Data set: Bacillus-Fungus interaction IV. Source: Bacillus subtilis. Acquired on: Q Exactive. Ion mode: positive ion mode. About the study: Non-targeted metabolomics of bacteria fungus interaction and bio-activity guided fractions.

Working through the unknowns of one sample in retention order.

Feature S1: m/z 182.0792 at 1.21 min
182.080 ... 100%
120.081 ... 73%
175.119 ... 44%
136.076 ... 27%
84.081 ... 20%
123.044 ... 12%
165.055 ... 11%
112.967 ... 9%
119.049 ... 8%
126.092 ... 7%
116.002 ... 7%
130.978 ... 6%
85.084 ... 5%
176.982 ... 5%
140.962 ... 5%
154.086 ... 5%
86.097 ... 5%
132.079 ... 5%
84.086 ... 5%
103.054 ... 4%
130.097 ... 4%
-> Ion formula probably C7H13NNaO3+. A better scan would help confirm this.

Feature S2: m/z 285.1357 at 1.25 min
127.087 ... 100% <C6H11N2O+>
155.082 ... 62% <C7H11N2O2+>
173.092 ... 25%
86.096 ... 21% <C5H12N+>
229.155 ... 19%
110.071 ... 11% <C5H8N3+>
211.109 ... 11%
116.071 ... 8% <C5H10NO2+>
169.098 ... 7% <C8H13N2O2+>
213.121 ... 5%
141.103 ... 5% <C7H13N2O+>
111.075 ... 5%
269.151 ... 5%
128.070 ... 4%
84.081 ... 4%
258.143 ... 3%
245.091 ... 3%
269.110 ... 3%
84.045 ... 3%
167.064 ... 2%
129.101 ... 2%
143.118 ... 2%
-> Tentatively CYCLO(-HIS-PHE), O=C1NC(Cc2cnc[nH]2)C(=O)NC1Cc1ccccc1 or a related isomer (C15H16N4O2, [M+H]+). Class: Carboxylic acids and derivatives. A better scan would help confirm this. Estimated probability 0.66.
Structure candidates, most likely first: 0.66 CYCLO(-HIS-PHE), O=C1NC(Cc2cnc[nH]2)C(=O)NC1Cc1ccccc1 as [M+H]+; 0.09 Phe-his, NC(Cc1ccccc1)C(=O)NC(Cc1cnc[nH]1)C(=O)O as [M+H-H2O]+; 0.25 not listed

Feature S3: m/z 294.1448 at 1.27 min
276.135 ... 100% <C14H18N3O3+ (H2O lost)>
120.081 ... 79% <C8H10N+>
166.087 ... 66% <C9H12NO2+>
231.113 ... 50% <C13H15N2O2+ (CH5NO2 lost)>
83.061 ... 49% <C4H7N2+>
277.119 ... 39% <C14H17N2O4+ (NH3 lost)>
84.045 ... 36% <C4H6NO+>
230.129 ... 14% <C13H16N3O+ (CH2O2 + H2O lost)>
101.071 ... 10% <C4H9N2O+>
186.092 ... 8% <C12H12NO+>
84.081 ... 6% <C5H10N+>
129.102 ... 5% <C6H13N2O+>
294.144 ... 5% <C14H20N3O4+ (precursor)>
259.107 ... 4% <C14H15N2O3+ (H2O + NH3 lost)>
86.097 ... 4% <C5H12N+>
191.118 ... 4%
147.113 ... 3%
232.097 ... 3%
129.066 ... 3%
130.087 ... 3%
-> Tentatively Gln-Phe, NC(=O)CCC(N)C(=O)NC(Cc1ccccc1)C(=O)O or a related isomer (C14H19N3O4, [M+H]+). Class: Carboxylic acids and derivatives. Estimated probability 0.69.
Structure candidates for C14H19N3O4 [M+H]+, most likely first: 0.69 Gln-Phe, NC(=O)CCC(N)C(=O)NC(Cc1ccccc1)C(=O)O; 0.31 not listed

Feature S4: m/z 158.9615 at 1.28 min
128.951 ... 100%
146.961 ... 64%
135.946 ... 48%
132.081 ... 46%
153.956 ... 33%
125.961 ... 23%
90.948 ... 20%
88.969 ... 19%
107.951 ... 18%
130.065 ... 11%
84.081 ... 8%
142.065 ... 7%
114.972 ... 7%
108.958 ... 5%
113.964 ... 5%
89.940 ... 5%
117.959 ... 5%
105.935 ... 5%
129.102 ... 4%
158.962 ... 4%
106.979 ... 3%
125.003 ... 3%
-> Likely inorganic or metal-containing ion. Estimated probability 0.80.

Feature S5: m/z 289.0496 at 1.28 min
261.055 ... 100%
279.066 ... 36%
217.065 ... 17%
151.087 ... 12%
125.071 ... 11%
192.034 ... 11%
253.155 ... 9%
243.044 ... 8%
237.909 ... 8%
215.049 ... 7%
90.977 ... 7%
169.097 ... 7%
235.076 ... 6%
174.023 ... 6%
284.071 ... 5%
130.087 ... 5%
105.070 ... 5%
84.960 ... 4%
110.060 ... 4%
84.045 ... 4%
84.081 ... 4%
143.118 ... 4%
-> Neutral losses: CO to 261.055. Small ions: 169.097 C8H13N2O2+, 151.087 C8H11N2O+, 125.071 C6H9N2O+.

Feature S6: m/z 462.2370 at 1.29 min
218.114 ... 100% <C8H16N3O4+>
217.137 ... 89% <C10H21N2OS+>
147.076 ... 80% <C5H11N2O3+>
245.133 ... 44%
172.115 ... 44% <C9H18NS+>
130.050 ... 40% <C5H8NO3+>
201.087 ... 30% <C8H13N2O4+>
86.097 ... 26% <C5H12N+>
104.053 ... 25% <C4H10NS+>
316.170 ... 14% <C14H26N3O3S+>
184.061 ... 13%
84.045 ... 10% <C4H6NO+>
101.071 ... 10% <C4H9N2O+>
288.205 ... 8%
462.236 ... 8% <C19H36N5O6S+ (precursor)>
129.103 ... 7% <C6H13N2O+>
342.828 ... 6%
184.108 ... 6% <C8H14N3O2+>
320.828 ... 6%
194.839 ... 6%
109.060 ... 5%
-> C19H36N5O6S+; most likely C19H35N5O6S as [M+H]+. No structure assigned. Estimated probability 0.72.

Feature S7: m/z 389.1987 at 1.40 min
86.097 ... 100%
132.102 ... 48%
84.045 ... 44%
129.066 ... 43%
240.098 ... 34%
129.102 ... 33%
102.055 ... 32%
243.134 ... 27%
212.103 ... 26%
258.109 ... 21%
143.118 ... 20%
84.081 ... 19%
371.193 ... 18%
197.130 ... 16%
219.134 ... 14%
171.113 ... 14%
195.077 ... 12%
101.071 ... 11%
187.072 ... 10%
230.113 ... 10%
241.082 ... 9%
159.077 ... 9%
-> Small ions: 159.077 C6H11N2O3+, 143.118 C7H15N2O+, 132.102 C6H14NO2+, 129.102 C6H13N2O+, 129.066 C5H9N2O2+, 102.055 C4H8NO2+, 101.071 C4H9N2O+, 86.097 C5H12N+, 84.081 C5H10N+, 84.045 C4H6NO+. Commonly read as 86.097 (leucine or isoleucine immonium), 84.081 (lysine or pipecolate immonium), 84.045 (glutamate or glutamine fragment), though other structures fit.

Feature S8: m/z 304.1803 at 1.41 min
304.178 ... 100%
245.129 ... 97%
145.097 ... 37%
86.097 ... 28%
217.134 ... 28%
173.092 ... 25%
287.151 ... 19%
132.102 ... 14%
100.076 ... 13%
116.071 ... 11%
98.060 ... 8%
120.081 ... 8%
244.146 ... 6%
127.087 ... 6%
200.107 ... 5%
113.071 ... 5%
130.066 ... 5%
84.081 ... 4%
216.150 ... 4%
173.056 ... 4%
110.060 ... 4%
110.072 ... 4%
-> Small ions: 145.097 C6H13N2O2+, 132.102 C6H14NO2+, 130.066 C9H8N+, 127.087 C6H11N2O+, 120.081 C8H10N+, 116.071 C5H10NO2+, 113.071 C5H9N2O+, 100.076 C5H10NO+, 98.060 C5H8NO+, 86.097 C5H12N+. Commonly read as 86.097 (leucine or isoleucine immonium), though other structures fit.

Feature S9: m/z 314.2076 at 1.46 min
215.139 ... 100% <C10H19N2O3+ (C5H9NO lost)>
169.134 ... 15% <C9H17N2O+>
314.208 ... 15% <C15H28N3O4+ (precursor)>
197.129 ... 14% <C10H17N2O2+>
152.057 ... 5%
116.070 ... 4% <C5H10NO2+>
137.023 ... 4%
86.096 ... 3%
138.027 ... 3%
171.150 ... 2%
159.076 ... 2%
-> Likely Val-Pro-Val, CC(C)C(N)C(=O)N1CCCC1C(=O)NC(C(=O)O)C(C)C or a close isomer (C15H27N3O4, [M+H]+). Estimated probability 0.71.
Structure candidates for C15H27N3O4 [M+H]+, most likely first: 0.71 Val-Pro-Val, CC(C)C(N)C(=O)N1CCCC1C(=O)NC(C(=O)O)C(C)C; 0.29 not listed

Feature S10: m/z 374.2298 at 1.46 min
86.097 ... 100% <C5H12N+>
199.180 ... 57% <C11H23N2O+>
227.176 ... 20% <C12H23N2O2+>
261.145 ... 11% <C11H21N2O5+>
148.061 ... 7% <C5H10NO4+>
129.102 ... 3%
84.081 ... 3%
114.092 ... 3%
-> Tentatively Ile-Ile-Glu, CCC(C)C(N)C(=O)NC(C(=O)NC(CCC(=O)O)C(=O)O)C(C)CC or a related isomer (C17H31N3O6, [M+H]+). Estimated probability 0.51.
Structure candidates for C17H31N3O6 [M+H]+, most likely first: 0.16 Ile-Ile-Glu, CCC(C)C(N)C(=O)NC(C(=O)NC(CCC(=O)O)C(=O)O)C(C)CC; 0.10 Leu-Leu-Glu, CC(C)CC(N)C(=O)NC(CC(C)C)C(=O)NC(CCC(=O)O)C(=O)O; 0.07 Ile-Leu-Glu, CCC(C)C(N)C(=O)NC(CC(C)C)C(=O)NC(CCC(=O)O)C(=O)O; 0.05 Leu-Ile-Glu, CCC(C)C(NC(=O)C(N)CC(C)C)C(=O)NC(CCC(=O)O)C(=O)O; 0.62 not listed

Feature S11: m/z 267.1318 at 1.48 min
166.086 ... 100% <C9H12NO2+>
120.081 ... 67% <C8H10N+>
267.134 ... 32% <C13H19N2O4+ (precursor)>
86.097 ... 19% <C5H12N+>
221.129 ... 17% <C12H17N2O2+ (CH2O2 lost)>
84.081 ... 16% <C5H10N+>
129.102 ... 12% <C6H13N2O+>
249.123 ... 11% <C13H17N2O3+ (H2O lost)>
84.045 ... 11% <C4H6NO+>
220.907 ... 11%
102.055 ... 5% <C4H8NO2+>
101.071 ... 4%
176.107 ... 4%
130.050 ... 4%
110.071 ... 3%
186.124 ... 3%
193.134 ... 3%
112.087 ... 3%
177.104 ... 3%
175.120 ... 3%
149.060 ... 2%
111.946 ... 2%
-> C13H19N2O4+; most likely C13H18N2O4 as [M+H]+. No structure assigned. Estimated probability 0.75.

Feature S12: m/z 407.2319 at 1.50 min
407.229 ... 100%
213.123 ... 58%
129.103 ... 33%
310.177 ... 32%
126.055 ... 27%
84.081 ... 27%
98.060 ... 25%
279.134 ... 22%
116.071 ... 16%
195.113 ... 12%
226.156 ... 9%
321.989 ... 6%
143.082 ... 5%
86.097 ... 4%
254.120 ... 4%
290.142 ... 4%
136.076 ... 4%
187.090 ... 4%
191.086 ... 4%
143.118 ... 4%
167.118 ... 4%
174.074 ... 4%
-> Small ions: 167.118 C9H15N2O+, 143.118 C7H15N2O+, 129.103 C6H13N2O+, 126.055 C6H8NO2+, 116.071 C5H10NO2+, 98.060 C5H8NO+, 86.097 C5H12N+, 84.081 C5H10N+. Commonly read as 84.081 (lysine or pipecolate immonium), though other structures fit.

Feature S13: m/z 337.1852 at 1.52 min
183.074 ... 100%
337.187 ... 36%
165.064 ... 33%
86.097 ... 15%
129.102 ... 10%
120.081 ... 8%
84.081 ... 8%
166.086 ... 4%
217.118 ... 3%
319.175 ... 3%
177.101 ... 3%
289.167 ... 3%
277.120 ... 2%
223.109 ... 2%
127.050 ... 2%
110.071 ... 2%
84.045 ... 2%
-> Tentative formulas, best first: C14H26N4NaO4+ 0.09. Small ions: 129.102 C6H13N2O+, 120.081 C8H10N+, 86.097 C5H12N+, 84.081 C5H10N+.

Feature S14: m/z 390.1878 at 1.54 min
132.102 ... 100% <C6H14NO2+>
86.097 ... 82% <C5H12N+>
84.045 ... 70% <C4H6NO+>
241.082 ... 37% <C10H13N2O5+>
195.077 ... 32% <C9H11N2O3+>
102.055 ... 28% <C4H8NO2+>
231.098 ... 28% <C9H15N2O5+>
213.087 ... 22% <C9H13N2O4+>
167.082 ... 17% <C8H11N2O2+>
243.134 ... 17% <C11H19N2O4+>
259.093 ... 12% <C10H15N2O6+>
197.129 ... 12% <C10H17N2O2+>
129.066 ... 11% <C5H9N2O2+>
168.066 ... 7% <C8H10NO3+>
84.081 ... 6% <C5H10N+>
130.050 ... 5% <C5H8NO3+>
354.166 ... 5% <C16H24N3O6+ (2 H2O lost)>
129.102 ... 4% <C6H13N2O+>
372.176 ... 3%
130.106 ... 3%
110.072 ... 3%
87.100 ... 2%
-> Tentatively Glu-Glu-Leu, CC(C)CC(NC(=O)C(CCC(=O)O)NC(=O)C(N)CCC(=O)O)C(=O)O or a related isomer (C16H27N3O8, [M+H]+). Class: Polypeptides. Estimated probability 0.52.
Structure candidates for C16H27N3O8 [M+H]+, most likely first: 0.34 Glu-Glu-Leu, CC(C)CC(NC(=O)C(CCC(=O)O)NC(=O)C(N)CCC(=O)O)C(=O)O; 0.10 Glu-Glu-Ile, CCC(C)C(NC(=O)C(CCC(=O)O)NC(=O)C(N)CCC(=O)O)C(=O)O; 0.56 not listed

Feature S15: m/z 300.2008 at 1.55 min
89.060 ... 100% <C4H9O2+>
133.086 ... 59% <C6H13O3+>
283.175 ... 49% <C12H27O7+ (NH3 lost)>
229.155 ... 48%
141.102 ... 22%
177.112 ... 20%
169.097 ... 16%
86.097 ... 8%
116.071 ... 6%
239.149 ... 4%
195.123 ... 3%
157.134 ... 3%
129.102 ... 3%
107.070 ... 3%
132.102 ... 2%
-> [M+NH4]+ of C12H26O7, probably Hexaethylene glycol, OCCOCCOCCOCCOCCOCCO. Class: Organooxygen compounds. Estimated probability 0.81.
Structure candidates for C12H26O7 [M+NH4]+, most likely first: 0.81 Hexaethylene glycol, OCCOCCOCCOCCOCCOCCO; 0.19 not listed

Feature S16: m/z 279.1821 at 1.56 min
180.150 ... 100% <C10H18N3+ (C4H5NO2 lost)>
208.145 ... 98% <C11H18N3O+ (C3H5NO lost)>
251.187 ... 56% <C13H23N4O+ (CO lost)>
149.075 ... 51%
279.182 ... 37% <C14H23N4O2+ (precursor)>
95.061 ... 24% <C5H7N2+>
166.098 ... 18% <C8H12N3O+>
261.127 ... 17%
102.037 ... 16%
86.097 ... 12% <C5H12N+>
131.064 ... 9%
132.048 ... 8%
129.102 ... 7% <C6H13N2O+>
84.081 ... 6% <C5H10N+>
136.076 ... 6% <C8H10NO+>
163.123 ... 5% <C10H15N2+>
233.092 ... 4%
78.038 ... 4%
107.061 ... 3%
84.045 ... 3%
120.081 ... 2%
234.160 ... 2%
-> Ion formula probably C14H23N4O2+. This ion alone may not settle the call. Estimated probability 0.85.

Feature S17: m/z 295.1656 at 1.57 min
86.097 ... 100% <C5H12N+>
120.081 ... 62% <C8H10N+>
166.086 ... 50% <C9H12NO2+>
231.113 ... 32% <C13H15N2O2+ (C2H8O2 lost)>
84.045 ... 23% <C4H6NO+>
277.118 ... 21%
182.081 ... 11% <C9H12NO3+>
136.076 ... 7% <C8H10NO+>
102.055 ... 6% <C4H8NO2+>
186.092 ... 5% <C12H12NO+>
165.055 ... 5% <C9H9O3+>
295.166 ... 4% <C15H23N2O4+ (precursor)>
129.102 ... 3%
159.077 ... 3%
259.109 ... 2%
84.081 ... 2%
-> Tentatively H-Leu-Tyr-OH, CC(C)CC(N)C(=O)NC(Cc1ccc(O)cc1)C(=O)O or a related isomer (C15H22N2O4, [M+H]+). Class: Carboxylic acids and derivatives. Estimated probability 0.55.
Structure candidates for C15H22N2O4 [M+H]+, most likely first: 0.55 H-Leu-Tyr-OH, CC(C)CC(N)C(=O)NC(Cc1ccc(O)cc1)C(=O)O; 0.11 Ile-Tyr, CCC(C)C(N)C(=O)NC(Cc1ccc(O)cc1)C(=O)O; 0.34 not listed

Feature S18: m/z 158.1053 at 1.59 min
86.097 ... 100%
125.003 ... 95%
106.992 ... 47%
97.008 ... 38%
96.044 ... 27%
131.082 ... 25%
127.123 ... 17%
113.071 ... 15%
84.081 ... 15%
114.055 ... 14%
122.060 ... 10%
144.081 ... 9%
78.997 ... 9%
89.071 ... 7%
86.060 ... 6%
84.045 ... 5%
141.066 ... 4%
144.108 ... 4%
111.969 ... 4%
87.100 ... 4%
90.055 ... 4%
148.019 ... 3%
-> Small ions: 131.082 C5H11N2O2+, 114.055 C5H8NO2+, 113.071 C5H9N2O+, 89.071 C3H9N2O+, 86.097 C5H12N+, 86.060 C4H8NO+, 84.081 C5H10N+, 84.045 C4H6NO+. Commonly read as 86.097 (leucine or isoleucine immonium), 84.081 (lysine or pipecolate immonium), though other structures fit.

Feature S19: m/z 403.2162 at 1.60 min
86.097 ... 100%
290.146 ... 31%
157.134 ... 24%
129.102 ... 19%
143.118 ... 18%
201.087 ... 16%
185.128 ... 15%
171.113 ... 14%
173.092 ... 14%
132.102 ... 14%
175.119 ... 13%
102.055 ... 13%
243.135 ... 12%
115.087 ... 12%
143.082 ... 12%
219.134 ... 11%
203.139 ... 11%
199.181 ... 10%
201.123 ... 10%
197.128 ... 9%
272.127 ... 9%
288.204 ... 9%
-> Small ions: 173.092 C7H13N2O3+, 171.113 C8H15N2O2+, 157.134 C8H17N2O+, 143.118 C7H15N2O+, 143.082 C6H11N2O2+, 132.102 C6H14NO2+, 129.102 C6H13N2O+, 115.087 C5H11N2O+, 102.055 C4H8NO2+, 86.097 C5H12N+. Commonly read as 86.097 (leucine or isoleucine immonium), though other structures fit.

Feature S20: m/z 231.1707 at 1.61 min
132.102 ... 100% <C6H14NO2+ (C5H9NO lost)>
86.097 ... 99% <C5H12N+>
231.171 ... 98% <C11H23N2O3+ (precursor)>
185.165 ... 30% <C10H21N2O+ (CH2O2 lost)>
129.102 ... 20% <C6H13N2O+>
84.081 ... 17% <C5H10N+>
84.044 ... 6% <C4H6NO+>
170.060 ... 3%
130.106 ... 3%
120.081 ... 3%
213.160 ... 3%
130.086 ... 3%
147.113 ... 3%
128.107 ... 3%
87.100 ... 2%
-> C11H23N2O3+; most likely C11H22N2O3 as [M+H]+. No structure assigned. Class: Carboxylic acids and derivatives. Estimated probability 0.98.
Structure candidates for C11H22N2O3 [M+H]+, most likely first: 0.25 Valylleucine, CC(C)CC(NC(=O)C(N)C(C)C)C(=O)O; 0.11 ValylIsoleucine, CCC(C)C(NC(=O)C(N)C(C)C)C(=O)O; 0.04 Leucylvaline, CC(C)CC(N)C(=O)NC(C(=O)O)C(C)C; 0.60 not listed

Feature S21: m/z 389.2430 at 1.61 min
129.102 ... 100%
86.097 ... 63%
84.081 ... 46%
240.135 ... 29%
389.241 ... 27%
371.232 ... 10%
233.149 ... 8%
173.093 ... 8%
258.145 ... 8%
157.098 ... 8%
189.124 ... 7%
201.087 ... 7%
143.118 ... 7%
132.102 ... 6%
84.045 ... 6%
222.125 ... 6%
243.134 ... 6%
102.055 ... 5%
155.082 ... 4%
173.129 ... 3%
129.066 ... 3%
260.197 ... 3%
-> Tentative formulas, best first: C22H33N2O4+ 0.77. Top candidate: [M+H]+ of C22H32N2O4. If C22H33N2O4+: peaks explained: 371.232 C22H31N2O3+, 243.134 C11H19N2O4+, 233.149 C10H21N2O4+, 201.087 C8H13N2O4+, 189.124 C8H17N2O3+, 173.093 C7H13N2O3+, 157.098 C7H13N2O2+, 155.082 C7H11N2O2+, 143.118 C7H15N2O+, 132.102 C6H14NO2+, 129.102 C6H13N2O+, 102.055 C4H8NO2+, 86.097 C5H12N+, 84.081 C5H10N+, 84.045 C4H6NO+. Neutral losses: H2O to 371.232.

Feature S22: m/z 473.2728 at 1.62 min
186.124 ... 100% <C8H16N3O2+>
260.161 ... 71% <C11H22N3O4+>
147.077 ... 61% <C5H11N2O3+>
214.119 ... 54% <C9H16N3O3+>
86.097 ... 43% <C5H12N+>
327.203 ... 31% <C15H27N4O4+>
130.050 ... 24% <C5H8NO3+>
169.097 ... 16% <C8H13N2O2+>
141.102 ... 15% <C7H13N2O+>
127.087 ... 12% <C6H11N2O+>
243.134 ... 10% <C11H19N2O4+>
245.113 ... 9% <C10H17N2O5+>
231.098 ... 9%
268.166 ... 7% <C13H22N3O3+>
129.102 ... 6% <C6H13N2O+>
369.213 ... 5% <C17H29N4O5+>
84.045 ... 5% <C4H6NO+>
195.149 ... 4% <C11H19N2O+>
309.192 ... 4%
223.145 ... 4%
310.176 ... 3%
87.055 ... 3%
-> C20H37N6O7+; most likely C20H36N6O7 as [M+H]+. No structure assigned. This ion alone may not settle the call. Estimated probability 0.85.
